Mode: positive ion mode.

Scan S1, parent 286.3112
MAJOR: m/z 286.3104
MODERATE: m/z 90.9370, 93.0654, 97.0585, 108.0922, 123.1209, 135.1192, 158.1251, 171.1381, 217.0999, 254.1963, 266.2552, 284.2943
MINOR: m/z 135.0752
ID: Tentative composition C18H40NO+. This scan alone may not settle the call. It comes off at 12.5 min.

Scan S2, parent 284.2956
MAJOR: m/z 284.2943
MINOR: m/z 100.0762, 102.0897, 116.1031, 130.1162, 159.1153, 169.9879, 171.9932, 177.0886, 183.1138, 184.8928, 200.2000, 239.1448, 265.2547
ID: Main product ions: 200.2000 C12H26NO+, 102.0897 C5H12NO+, 100.0762 C5H10NO+. Tentative composition C18H38NO+. It comes off at 12.6 min.

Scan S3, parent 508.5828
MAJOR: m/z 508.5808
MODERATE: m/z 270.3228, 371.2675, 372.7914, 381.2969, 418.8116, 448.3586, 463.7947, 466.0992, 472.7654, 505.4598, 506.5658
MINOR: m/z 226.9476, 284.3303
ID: Tentative composition C35H74N+. It comes off at 12.7 min.

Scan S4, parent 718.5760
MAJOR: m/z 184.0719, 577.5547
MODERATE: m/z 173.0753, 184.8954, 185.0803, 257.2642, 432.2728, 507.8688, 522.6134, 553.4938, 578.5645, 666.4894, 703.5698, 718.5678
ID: Losses from the precursor: C2H8NO4P to 577.5547. Assigned ions: 577.5547 C38H73O3+, 184.0719 C5H15NO4P+. Tentative composition C40H81NO7P+. Class: Glycerophospholipids. It comes off at 12.8 min.

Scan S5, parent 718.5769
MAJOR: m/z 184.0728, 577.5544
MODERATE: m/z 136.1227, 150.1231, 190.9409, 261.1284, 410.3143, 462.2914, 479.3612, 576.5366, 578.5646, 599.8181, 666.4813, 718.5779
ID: Losses from the precursor: C2H8NO4P to 577.5544. Fragments: 577.5544 C38H73O3+, 576.5366 C37H70NO3+, 184.0728 C5H15NO4P+. Tentative composition C40H81NO7P+. Class: Glycerophospholipids. It comes off at 12.8 min.

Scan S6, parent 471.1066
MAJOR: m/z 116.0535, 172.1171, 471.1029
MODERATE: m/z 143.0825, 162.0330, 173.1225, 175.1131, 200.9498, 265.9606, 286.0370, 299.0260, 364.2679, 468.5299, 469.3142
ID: Formula candidates: C19H23N2O10S+ (74% of fragment height). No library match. It comes off at 12.9 min.

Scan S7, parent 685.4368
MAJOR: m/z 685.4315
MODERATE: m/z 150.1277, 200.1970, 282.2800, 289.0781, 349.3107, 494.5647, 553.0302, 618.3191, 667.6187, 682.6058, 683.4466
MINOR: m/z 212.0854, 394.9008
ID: Tentative composition C42H63NaO4P+. Another ion of the same compound would help confirm this. It comes off at 13.0 min.

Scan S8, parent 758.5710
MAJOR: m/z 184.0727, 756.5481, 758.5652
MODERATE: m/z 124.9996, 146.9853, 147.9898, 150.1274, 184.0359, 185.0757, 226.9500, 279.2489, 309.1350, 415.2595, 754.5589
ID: Main product ions: 184.0727 C5H15NO4P+, 150.1274 C10H16N+, 146.9853 C4H4O4P+. Ion C42H81NO8P+, likely [M+H]+ of C42H80NO8P; structure open. Class: Glycerophospholipids. It comes off at 13.2 min.

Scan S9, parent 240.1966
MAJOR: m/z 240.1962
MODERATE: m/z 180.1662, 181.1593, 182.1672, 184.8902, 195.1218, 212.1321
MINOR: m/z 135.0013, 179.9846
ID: Tentative composition C14H26NO2+. This scan alone may not settle the call. It comes off at 13.3 min.

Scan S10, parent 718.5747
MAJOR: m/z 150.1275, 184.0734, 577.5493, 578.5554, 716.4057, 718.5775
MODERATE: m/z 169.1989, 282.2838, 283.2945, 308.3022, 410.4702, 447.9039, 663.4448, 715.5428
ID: Losses from the precursor: C2H8NO4P to 577.5493. Peaks explained: 410.4702 C28H60N+, 150.1275 C10H16N+. Tentative composition C40H81NO7P+. It comes off at 13.3 min.

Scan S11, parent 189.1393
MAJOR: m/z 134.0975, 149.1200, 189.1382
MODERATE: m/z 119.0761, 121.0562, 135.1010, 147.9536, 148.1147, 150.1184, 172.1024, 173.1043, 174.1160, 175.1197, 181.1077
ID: The ion is C12H17N2+. This scan alone may not settle the call. It comes off at 13.3 min.

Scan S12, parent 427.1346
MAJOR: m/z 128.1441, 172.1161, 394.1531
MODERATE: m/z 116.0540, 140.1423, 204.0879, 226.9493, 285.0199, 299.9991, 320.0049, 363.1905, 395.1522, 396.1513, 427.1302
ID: Low-mass fragments fit 140.1423 C9H18N+, 128.1441 C8H18N+. No confident formula. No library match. It comes off at 13.4 min.

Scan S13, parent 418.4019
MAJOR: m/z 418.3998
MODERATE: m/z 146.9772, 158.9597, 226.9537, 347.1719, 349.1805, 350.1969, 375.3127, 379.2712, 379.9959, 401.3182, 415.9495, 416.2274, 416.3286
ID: Tentative composition C26H53NNaO+. Another ion of the same compound would help confirm this. It comes off at 13.4 min.

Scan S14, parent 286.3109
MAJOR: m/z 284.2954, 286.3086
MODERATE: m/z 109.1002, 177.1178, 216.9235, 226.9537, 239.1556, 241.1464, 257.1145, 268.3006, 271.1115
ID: Losses from the precursor: H2O to 268.3006. Assigned ions: 268.3006 C18H38N+, 109.1002 C8H13+. Tentative composition C18H40NO+. It comes off at 13.5 min.

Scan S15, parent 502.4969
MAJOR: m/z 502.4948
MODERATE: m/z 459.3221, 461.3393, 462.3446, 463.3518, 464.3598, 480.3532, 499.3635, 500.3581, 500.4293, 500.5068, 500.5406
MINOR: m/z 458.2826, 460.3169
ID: Tentative composition C32H65NNaO+. Another ion of the same compound would help confirm this. It comes off at 13.5 min.

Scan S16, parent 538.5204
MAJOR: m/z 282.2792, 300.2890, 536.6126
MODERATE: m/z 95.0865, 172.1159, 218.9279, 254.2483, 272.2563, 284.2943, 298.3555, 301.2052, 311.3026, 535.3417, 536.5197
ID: Tentative composition C34H68NO3+. It comes off at 13.5 min.

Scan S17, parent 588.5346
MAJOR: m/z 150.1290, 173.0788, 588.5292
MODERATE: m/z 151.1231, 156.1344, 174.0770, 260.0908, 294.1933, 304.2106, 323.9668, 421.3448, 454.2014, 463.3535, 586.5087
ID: Tentative composition C36H71NNaO3+. Another ion of the same compound would help confirm this. It comes off at 13.7 min.

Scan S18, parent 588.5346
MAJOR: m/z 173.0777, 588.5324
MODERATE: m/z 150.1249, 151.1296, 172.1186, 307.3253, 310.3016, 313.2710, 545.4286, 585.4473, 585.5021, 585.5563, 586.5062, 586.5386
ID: Tentative composition C36H71NNaO3+. Another ion of the same compound would help confirm this. It comes off at 13.7 min.

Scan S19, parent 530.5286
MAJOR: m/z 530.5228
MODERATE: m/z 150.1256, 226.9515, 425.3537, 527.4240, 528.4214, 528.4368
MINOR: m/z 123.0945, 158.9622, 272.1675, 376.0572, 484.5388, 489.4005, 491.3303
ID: Tentative composition C34H69NNaO+. Another ion of the same compound would help confirm this. It comes off at 13.8 min.

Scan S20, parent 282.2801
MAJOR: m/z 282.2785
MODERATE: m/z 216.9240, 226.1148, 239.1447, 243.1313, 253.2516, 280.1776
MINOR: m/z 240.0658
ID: Tentative composition C18H36NO+. It comes off at 13.8 min.

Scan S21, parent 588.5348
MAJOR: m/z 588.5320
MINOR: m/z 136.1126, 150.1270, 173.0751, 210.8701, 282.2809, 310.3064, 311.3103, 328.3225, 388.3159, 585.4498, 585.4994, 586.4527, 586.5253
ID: Tentatively the lipid Cer 36:1;O2 (C36H71NO3, [M+Na]+). Another ion of the same compound would help confirm this. It comes off at 13.8 min.

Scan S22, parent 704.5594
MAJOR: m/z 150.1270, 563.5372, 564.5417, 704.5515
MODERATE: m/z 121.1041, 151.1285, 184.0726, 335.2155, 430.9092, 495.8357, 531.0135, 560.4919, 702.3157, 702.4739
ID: Losses from the precursor: C2H8NO4P to 563.5372. Fragments: 563.5372 C37H71O3+, 184.0726 C5H15NO4P+, 150.1270 C10H16N+. Tentative composition C39H79NO7P+. Class: Glycerophospholipids. It comes off at 13.8 min.

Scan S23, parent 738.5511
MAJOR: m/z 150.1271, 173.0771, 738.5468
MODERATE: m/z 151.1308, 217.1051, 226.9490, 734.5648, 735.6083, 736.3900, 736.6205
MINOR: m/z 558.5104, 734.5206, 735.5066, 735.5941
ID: Tentative composition C40H78NNaO7P+. Another ion of the same compound would help confirm this. It comes off at 13.8 min.

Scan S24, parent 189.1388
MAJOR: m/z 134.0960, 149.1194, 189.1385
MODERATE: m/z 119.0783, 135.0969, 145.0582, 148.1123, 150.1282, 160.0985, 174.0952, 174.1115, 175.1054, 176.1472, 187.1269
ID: The ion is C12H17N2+. This scan alone may not settle the call. It comes off at 13.9 min.

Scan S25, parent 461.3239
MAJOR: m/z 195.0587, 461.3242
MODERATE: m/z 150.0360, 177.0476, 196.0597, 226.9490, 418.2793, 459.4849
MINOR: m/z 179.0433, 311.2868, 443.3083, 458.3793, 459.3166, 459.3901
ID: Losses from the precursor: H2O to 443.3083. Peaks explained: 443.3083 C27H43N2OS+, 418.2793 C25H40NO2S+, 195.0587 C9H11N2OS+, 177.0476 C9H9N2S+, 150.0360 C8H8NS+. Ion C27H45N2O2S+, likely [M+H]+ of C27H44N2O2S; structure open. Class: Benzothiazoles. It comes off at 13.9 min.
Structure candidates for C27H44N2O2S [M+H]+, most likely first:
- 0.14 CCCCCCCCCCCCCCCCCC(=O)OCCNc1nc2ccccc2s1 (in silico)
- 0.86 other

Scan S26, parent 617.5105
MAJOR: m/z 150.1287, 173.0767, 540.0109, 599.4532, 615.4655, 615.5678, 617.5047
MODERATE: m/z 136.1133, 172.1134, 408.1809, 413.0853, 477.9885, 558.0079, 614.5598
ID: Low-mass fragments fit 150.1287 C10H16N+, 136.1133 C9H14N+. No confident formula. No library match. It comes off at 13.9 min.

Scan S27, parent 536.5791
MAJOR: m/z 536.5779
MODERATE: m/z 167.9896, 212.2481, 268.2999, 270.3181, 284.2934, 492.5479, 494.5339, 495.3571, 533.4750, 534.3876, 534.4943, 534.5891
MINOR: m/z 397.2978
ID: Tentative composition C36H74NO+. This scan alone may not settle the call. It comes off at 14.0 min.

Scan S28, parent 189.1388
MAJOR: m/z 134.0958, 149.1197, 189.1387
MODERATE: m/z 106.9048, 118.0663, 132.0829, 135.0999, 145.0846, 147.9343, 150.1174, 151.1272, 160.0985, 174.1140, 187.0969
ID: Ion C12H17N2+, likely [M+H]+ of C12H16N2; structure open. It comes off at 14.4 min.
Structure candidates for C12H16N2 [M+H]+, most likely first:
- 0.20 Ipidacrine, Nc1c2c(nc3c1CCC3)CCCC2
- 0.80 other

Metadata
Species: Actinomyces sp. XH001
Acquired on: maXis
Sample: material: biofilm extract
Title: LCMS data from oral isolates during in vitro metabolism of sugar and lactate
